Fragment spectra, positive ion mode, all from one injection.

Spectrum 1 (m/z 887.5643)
peak_mz 79.059 | y 8
peak_mz 119.083 | y 10
peak_mz 123.119 | y 10
peak_mz 151.149 | y 8 | ion C11H19+
peak_mz 184.072 | y 18 | ion C9H12O4+•
peak_mz 187.152 | y 6
peak_mz 263.225 | y 6
peak_mz 340.189 | y 7
peak_mz 341.303 | y 17 | ion C21H41O3+
peak_mz 342.311 | y 15
peak_mz 531.372 | y 8
peak_mz 625.521 | y 7
peak_mz 627.534 | y 100 | ion C41H71O4+
peak_mz 628.536 | y 29
peak_mz 629.549 | y 10 | ion C41H73O4+
peak_mz 630.546 | y 6
peak_mz 645.481 | y 8
peak_mz 844.027 | y 7
Call: Probably PI 38:4, C47H83O13P, as [M+H]+. (p = 0.76). Retention time: 9.0 min.

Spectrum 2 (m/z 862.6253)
peak_mz 184.073 | y 17 | ion C9H12O4+•
peak_mz 252.270 | y 11
peak_mz 253.274 | y 5
peak_mz 262.052 | y 4
peak_mz 264.269 | y 100 | ion C18H34N+
peak_mz 265.272 | y 15
peak_mz 282.280 | y 7
peak_mz 283.999 | y 3
peak_mz 502.501 | y 5
peak_mz 520.511 | y 45
peak_mz 521.517 | y 16
peak_mz 522.517 | y 3
peak_mz 538.521 | y 9
peak_mz 601.519 | y 3
peak_mz 844.613 | y 23 | ion C46H86NO12+ (H2O lost)
peak_mz 845.611 | y 5
peak_mz 846.632 | y 3
peak_mz 862.633 | y 4
Call: Tentatively the lipid Hex2Cer 34:1;O2 (C46H87NO13, [M+H]+). This scan alone may not settle the call. (p = 0.69). Retention time: 11.8 min.

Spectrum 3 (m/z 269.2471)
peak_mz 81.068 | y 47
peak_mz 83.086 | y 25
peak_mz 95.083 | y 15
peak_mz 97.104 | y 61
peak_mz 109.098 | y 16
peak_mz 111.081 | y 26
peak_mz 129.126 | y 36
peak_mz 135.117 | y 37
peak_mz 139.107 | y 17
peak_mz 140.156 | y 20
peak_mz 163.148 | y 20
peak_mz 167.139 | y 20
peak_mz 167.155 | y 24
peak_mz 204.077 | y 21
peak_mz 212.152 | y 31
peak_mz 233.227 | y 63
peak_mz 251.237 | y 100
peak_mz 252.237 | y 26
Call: Composition C17H33O2+; not identified further. Retention time: 9.8 min.

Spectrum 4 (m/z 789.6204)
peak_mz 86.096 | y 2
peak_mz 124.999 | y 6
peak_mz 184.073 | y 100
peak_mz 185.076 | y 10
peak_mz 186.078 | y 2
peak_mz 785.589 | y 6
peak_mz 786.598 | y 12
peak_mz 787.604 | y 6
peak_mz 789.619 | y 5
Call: Probably PC 36:1, C44H86NO8P, as [M+H]+. What was isolated is the M+1 isotope of that ion. (p = 0.88). Retention time: 12.2 min.

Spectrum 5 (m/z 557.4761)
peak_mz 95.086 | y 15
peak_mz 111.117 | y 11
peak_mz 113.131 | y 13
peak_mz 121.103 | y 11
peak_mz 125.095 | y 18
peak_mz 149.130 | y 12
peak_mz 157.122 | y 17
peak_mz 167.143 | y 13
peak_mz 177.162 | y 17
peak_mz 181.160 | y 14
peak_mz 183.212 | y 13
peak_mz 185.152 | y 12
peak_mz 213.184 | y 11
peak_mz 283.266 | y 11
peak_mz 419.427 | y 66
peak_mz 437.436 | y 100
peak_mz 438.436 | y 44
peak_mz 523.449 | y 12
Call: Low-mass fragments fit 167.143 C11H19O+, 157.122 C9H17O2+, 111.117 C8H15+, 95.086 C7H11+. Retention time: 12.0 min.

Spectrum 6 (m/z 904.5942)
peak_mz 104.109 | y 13
peak_mz 135.114 | y 9
peak_mz 175.147 | y 16 | ion C13H19+
peak_mz 184.073 | y 100 | ion C5H15NO4P+
peak_mz 265.252 | y 11 | ion C18H33O+
peak_mz 268.058 | y 10 | ion C8H15NO7P+
peak_mz 304.080 | y 14 | ion C15H14NO6+
peak_mz 305.982 | y 42
peak_mz 306.962 | y 9
peak_mz 307.980 | y 9 | ion C8H7NO10P+
peak_mz 601.518 | y 79 | ion C39H69O4+
peak_mz 602.528 | y 30
peak_mz 733.661 | y 10
peak_mz 820.546 | y 12 | ion C46H79NO9P+ (CH8O4 lost)
peak_mz 886.578 | y 11 | ion C47H85NO12P+ (H2O lost)
peak_mz 887.533 | y 9
peak_mz 901.694 | y 10
peak_mz 904.589 | y 32
Call: Composition C47H87NO13P+; not identified further. This scan alone may not settle the call. (p = 0.90). Retention time: 12.6 min.

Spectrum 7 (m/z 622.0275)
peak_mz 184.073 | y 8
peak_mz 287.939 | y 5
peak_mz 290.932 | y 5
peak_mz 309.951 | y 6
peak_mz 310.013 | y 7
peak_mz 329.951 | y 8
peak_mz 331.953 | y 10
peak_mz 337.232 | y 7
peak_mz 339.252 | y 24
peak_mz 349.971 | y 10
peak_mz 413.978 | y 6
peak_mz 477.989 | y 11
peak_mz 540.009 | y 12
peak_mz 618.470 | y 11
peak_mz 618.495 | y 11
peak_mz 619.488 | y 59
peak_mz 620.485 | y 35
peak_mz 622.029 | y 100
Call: No annotation. Retention time: 11.5 min.

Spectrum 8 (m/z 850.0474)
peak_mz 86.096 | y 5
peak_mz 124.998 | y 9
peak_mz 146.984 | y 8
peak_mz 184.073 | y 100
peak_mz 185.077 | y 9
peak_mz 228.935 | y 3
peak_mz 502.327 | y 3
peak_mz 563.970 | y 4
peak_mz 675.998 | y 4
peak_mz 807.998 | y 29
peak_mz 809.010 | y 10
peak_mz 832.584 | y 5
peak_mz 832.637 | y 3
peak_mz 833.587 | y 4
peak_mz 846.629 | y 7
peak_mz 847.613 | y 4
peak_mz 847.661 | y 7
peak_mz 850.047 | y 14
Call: Losses from the precursor: C3H6 to 807.998. Low-mass fragments fit 86.096 C5H12N+. Retention time: 12.2 min.

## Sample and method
Organism: Homo sapiens
MS platform: maXis 4G
Preparation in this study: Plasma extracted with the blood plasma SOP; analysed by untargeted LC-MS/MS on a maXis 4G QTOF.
Material: blood plasma
Clinical group: liver cirrhosis
Project: Nobel twin study blood plasma
